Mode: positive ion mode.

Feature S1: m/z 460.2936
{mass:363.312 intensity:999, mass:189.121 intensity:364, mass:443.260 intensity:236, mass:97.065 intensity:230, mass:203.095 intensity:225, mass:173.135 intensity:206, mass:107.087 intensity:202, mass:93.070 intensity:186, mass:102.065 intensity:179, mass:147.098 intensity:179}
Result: Composition C20H46NO8S+; not identified further. This scan alone may not settle the call. It comes off at 6.1 min.

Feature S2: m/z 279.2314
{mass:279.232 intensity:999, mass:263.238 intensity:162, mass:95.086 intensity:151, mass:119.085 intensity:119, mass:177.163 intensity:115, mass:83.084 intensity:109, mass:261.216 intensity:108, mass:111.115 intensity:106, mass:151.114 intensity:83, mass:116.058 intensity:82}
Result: Composition C18H31O2+; not identified further. It comes off at 6.1 min.

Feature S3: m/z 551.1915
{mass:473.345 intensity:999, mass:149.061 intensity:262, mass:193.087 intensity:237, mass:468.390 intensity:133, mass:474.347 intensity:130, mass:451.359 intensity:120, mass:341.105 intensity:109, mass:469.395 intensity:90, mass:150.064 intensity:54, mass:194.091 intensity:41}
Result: Composition C30H31O10+; not identified further. This scan alone may not settle the call. Much of the strong signal is not assigned to this ion. It comes off at 6.1 min.

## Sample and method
Organism or sample type: Homo sapiens
Instrument: maXis
Preparation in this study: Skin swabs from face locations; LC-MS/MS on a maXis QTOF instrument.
Material: facial skin swab
Time: day 1, 4 hours after first use
Treatment: Colgate facial cleanser
Dataset: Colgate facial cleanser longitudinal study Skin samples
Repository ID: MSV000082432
